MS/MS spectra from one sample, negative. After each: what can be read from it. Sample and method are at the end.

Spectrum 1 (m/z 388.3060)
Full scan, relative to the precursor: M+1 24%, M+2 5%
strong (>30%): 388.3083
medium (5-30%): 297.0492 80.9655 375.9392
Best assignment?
Ion formula probably C21H42NO5-. RT 5.3 min. Energy setting: 30.

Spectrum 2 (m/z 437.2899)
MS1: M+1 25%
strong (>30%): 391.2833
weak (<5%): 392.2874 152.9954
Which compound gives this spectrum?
Ion formula C25H41O6-; adduct and structure open. RT 5.0 min. Energy setting: 30.

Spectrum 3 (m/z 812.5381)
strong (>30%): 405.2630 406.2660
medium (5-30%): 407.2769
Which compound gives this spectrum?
Ion formula C48H75O10-; adduct and structure open. What was isolated is the M+1 isotope of that ion. RT 4.8 min. Energy setting: 30.

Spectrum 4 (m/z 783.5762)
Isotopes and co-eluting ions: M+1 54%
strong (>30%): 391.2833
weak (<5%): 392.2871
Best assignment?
Ion formula C48H79O8-; adduct and structure open. RT 5.0 min. Energy setting: 30.

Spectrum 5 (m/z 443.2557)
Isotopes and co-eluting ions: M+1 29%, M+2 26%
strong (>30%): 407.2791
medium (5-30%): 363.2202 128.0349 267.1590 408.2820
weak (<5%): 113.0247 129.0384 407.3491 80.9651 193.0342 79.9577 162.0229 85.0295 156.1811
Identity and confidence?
Tentatively cholic acid, CC(CCC(=O)O)C1CCC2C3C(O)CC4CC(O)CCC4(C)C3CC(O)C12C (C24H40O5, [M+Cl]-). RT 4.4 min. Energy setting: 30.
Assigned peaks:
- 407.2791 C24H39O5- (loss of HCl)
- 267.1590 C15H23O4- (loss of C9H17ClO)
- 113.0247 C5H5O3-
Candidates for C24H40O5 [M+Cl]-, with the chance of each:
- 0.60 cholic acid, CC(CCC(=O)O)C1CCC2C3C(O)CC4CC(O)CCC4(C)C3CC(O)C12C
- 0.07 3alpha,11beta,12beta-Trihydroxy-5beta-cholan-24-oic Acid, CC(CCC(=O)O)C1CCC2C3CCC4CC(O)CCC4(C)C3C(O)C(O)C12C
- 0.07 Muricholic acid, CC(CCC(=O)O)C1CCC2C3C(O)C(O)C4CC(O)CCC4(C)C3CCC12C
- 0.05 1,3,12-Trihydroxycholan-24-oic acid, CC(CCC(=O)O)C1CCC2C3CCC4CC(O)CC(O)C4(C)C3CC(O)C12C
- 0.04 CC(CCC(=O)O)C1CCC2C3C(O)CC4CC(O)CCC4(C)C3C(O)CC12C
- 0.17 none of these

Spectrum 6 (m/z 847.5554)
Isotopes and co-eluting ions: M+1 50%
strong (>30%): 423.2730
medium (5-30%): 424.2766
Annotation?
Ion formula probably C48H79O12-. RT 4.4 min. Energy setting: 30.

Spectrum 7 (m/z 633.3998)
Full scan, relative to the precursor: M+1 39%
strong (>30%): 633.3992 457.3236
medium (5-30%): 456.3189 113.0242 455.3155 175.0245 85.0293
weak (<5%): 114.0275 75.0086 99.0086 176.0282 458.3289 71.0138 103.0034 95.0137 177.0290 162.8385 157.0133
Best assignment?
Ion formula probably C36H57O9-. RT 5.0 min. Energy setting: 30.

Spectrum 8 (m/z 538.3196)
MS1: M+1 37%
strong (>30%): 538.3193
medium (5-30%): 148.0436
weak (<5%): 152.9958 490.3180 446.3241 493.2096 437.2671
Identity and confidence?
Likely Met-CA, CSCCC(NC(=O)CCC(C)C1CCC2C3C(O)CC4CC(O)CCC4(C)C3CC(O)C12C)C(=O)O or a close isomer (C29H49NO6S, [M-H]-). RT 4.8 min. Energy setting: 30.

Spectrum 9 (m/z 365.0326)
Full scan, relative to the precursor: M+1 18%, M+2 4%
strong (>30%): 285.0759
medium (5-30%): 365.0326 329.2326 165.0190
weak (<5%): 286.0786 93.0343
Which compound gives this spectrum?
C16H13O8S-; most likely C16H14O8S as [M-H]-. No structure assigned. RT 4.5 min. Energy setting: 30.
Assigned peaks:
- 365.0326 C16H13O8S- precursor
- 285.0759 C16H13O5- (loss of SO3)
- 165.0190 C8H5O4-

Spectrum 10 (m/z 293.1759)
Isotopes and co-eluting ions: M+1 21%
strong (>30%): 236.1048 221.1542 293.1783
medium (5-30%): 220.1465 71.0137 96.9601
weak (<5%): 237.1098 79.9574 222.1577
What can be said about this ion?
Formula candidates: C17H25O4- (81% of fragment height). If right, neutral C15H22O2, [M+CH3COO]-. Under C17H25O4-: peaks explained: 221.1542 C14H21O2-, 71.0137 C3H3O2-. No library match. RT 5.0 min. Energy setting: 30.

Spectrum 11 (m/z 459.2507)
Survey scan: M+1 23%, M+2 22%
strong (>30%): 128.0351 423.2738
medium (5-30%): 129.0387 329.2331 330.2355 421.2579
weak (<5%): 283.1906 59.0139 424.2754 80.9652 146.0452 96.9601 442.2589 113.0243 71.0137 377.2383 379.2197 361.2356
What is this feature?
Ion formula C24H40ClO6-; adduct and structure open. A better scan would help confirm this. RT 4.2 min. Energy setting: 30.

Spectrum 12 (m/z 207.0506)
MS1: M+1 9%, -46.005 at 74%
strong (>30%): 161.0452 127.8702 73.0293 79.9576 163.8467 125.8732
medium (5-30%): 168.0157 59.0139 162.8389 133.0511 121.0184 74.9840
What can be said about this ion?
Ion formula C7H11O7-; adduct and structure open. Much of the strong signal is not assigned to this ion. RT 5.2 min. Energy setting: 30.

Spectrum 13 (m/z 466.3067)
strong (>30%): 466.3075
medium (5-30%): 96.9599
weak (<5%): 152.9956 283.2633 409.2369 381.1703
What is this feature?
Likely cholesterol sulfate, CC(C)CCCC(C)C1CCC2C3CC=C4CC(OS(=O)(=O)O)CCC4(C)C3CCC12C or a close isomer (C27H46O4S, [M-H]-). Likely class: Steroids and steroid derivatives. What was isolated is the M+1 isotope of that ion. RT 5.2 min. Energy setting: 30.

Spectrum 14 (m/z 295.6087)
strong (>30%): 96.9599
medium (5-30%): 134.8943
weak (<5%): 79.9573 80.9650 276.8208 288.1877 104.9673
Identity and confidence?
Likely inorganic or metal-containing ion. RT 4.8 min. Energy setting: 30.

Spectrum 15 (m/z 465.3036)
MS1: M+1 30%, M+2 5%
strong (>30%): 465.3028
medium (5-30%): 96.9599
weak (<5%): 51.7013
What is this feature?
Likely cholesterol sulfate, CC(C)CCCC(C)C1CCC2C3CC=C4CC(OS(=O)(=O)O)CCC4(C)C3CCC12C or a close isomer (C27H46O4S, [M-H]-). A better scan would help confirm this. RT 5.3 min. Energy setting: 30.
Assigned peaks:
- 465.3028 C27H45O4S- precursor
- 96.9599 HO4S-
Candidates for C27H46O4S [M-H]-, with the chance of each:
- 0.45 cholesterol sulfate, CC(C)CCCC(C)C1CCC2C3CC=C4CC(OS(=O)(=O)O)CCC4(C)C3CCC12C
- 0.10 CC(CCC(C)(C)C)C1CCC2C3CC=C4CC(OS(=O)(=O)O)CCC4(C)C3CCC12C
- 0.03 CC(C)CCCC(C)C1CC2C3CC=C4CC(OS(=O)(=O)O)CCC4(C)C3CCC2(C)C1
- 0.42 none of these

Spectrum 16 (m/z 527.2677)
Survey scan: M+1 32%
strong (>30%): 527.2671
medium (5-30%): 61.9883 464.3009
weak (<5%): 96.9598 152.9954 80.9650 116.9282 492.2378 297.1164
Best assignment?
Ion formula probably C27H43O8S-. Another ion of the same compound would help confirm this. RT 4.5 min. Energy setting: 30.

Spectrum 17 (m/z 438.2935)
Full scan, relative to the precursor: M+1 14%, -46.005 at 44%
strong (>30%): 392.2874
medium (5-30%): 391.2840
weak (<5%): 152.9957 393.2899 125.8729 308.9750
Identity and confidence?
Ion formula C25H41O6-; adduct and structure open. What was isolated is the M+1 isotope of that ion. RT 5.1 min. Energy setting: 30.

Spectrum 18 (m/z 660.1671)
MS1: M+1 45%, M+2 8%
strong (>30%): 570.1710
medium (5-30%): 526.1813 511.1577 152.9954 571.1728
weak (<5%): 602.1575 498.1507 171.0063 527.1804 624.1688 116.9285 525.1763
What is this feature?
Formula: undetermined. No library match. RT 5.2 min. Energy setting: 30.

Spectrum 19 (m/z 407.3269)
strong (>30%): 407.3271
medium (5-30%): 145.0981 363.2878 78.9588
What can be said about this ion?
C24H43N2O3-; most likely C24H44N2O3 as [M-H]-. No structure assigned. A better scan would help confirm this. The spectrum may be mixed. RT 5.2 min. Energy setting: 30.
Assigned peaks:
- 407.3271 C24H43N2O3- precursor
- 145.0981 C6H13N2O2-

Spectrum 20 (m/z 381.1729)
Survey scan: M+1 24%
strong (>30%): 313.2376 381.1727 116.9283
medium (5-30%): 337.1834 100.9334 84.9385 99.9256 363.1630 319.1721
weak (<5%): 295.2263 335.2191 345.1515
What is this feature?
Ion formula probably C20H29O5S-. Another ion of the same compound would help confirm this. Much of the strong signal is not assigned to this ion. RT 5.1 min. Energy setting: 30.

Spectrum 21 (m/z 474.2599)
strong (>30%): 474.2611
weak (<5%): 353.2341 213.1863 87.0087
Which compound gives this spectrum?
Ion formula probably C24H41O7S-. What was isolated is the M+1 isotope of that ion. RT 4.2 min. Energy setting: 30.

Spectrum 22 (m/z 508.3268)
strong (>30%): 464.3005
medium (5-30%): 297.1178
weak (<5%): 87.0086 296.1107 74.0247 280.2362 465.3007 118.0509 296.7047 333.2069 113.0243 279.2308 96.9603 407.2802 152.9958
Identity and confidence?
Formula candidates: C28H46NO7- (55% of fragment height). If right, neutral C28H47NO7, [M-H]-. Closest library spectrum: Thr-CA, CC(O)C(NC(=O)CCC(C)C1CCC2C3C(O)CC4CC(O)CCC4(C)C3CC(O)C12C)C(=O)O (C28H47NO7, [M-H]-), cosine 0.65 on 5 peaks; too weak to name it. The spectrum may be mixed. RT 4.5 min. Energy setting: 30.

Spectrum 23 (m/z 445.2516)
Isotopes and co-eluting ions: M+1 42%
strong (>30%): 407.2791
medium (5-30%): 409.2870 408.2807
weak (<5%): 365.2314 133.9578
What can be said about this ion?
Tentatively cholic acid, CC(CCC(=O)O)C1CCC2C3C(O)CC4CC(O)CCC4(C)C3CC(O)C12C or a related isomer (C24H40O5, [M+Cl]-). What was isolated is the M+2 isotope of that ion. RT 4.9 min. Energy setting: 30.

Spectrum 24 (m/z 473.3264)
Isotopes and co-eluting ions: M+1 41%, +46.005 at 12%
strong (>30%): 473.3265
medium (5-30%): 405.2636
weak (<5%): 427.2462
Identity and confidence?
Ion formula probably C29H45O5-. RT 4.8 min. Energy setting: 30.
Assigned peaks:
- 473.3265 C29H45O5- precursor
- 405.2636 C24H37O5- (loss of C5H8)

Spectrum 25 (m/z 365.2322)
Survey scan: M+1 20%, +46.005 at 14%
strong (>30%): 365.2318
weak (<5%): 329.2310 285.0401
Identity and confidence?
Ion formula C21H33O5-; adduct and structure open. A better scan would help confirm this. RT 4.4 min. Energy setting: 30.

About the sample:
Sample origin: Mus musculus
Mass spectrometer: Thermo Orbitrap Exploris 120
Preparation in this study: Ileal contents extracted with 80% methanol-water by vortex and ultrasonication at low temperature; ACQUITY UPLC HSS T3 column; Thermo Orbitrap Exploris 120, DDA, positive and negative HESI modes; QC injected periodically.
This injection: treatment: sodium fluoride (gavage); material: ileal contents; time: 8 weeks; dose: 24 mg/kg; strain: C57BL/6J; extract: 80% methanol-water
Data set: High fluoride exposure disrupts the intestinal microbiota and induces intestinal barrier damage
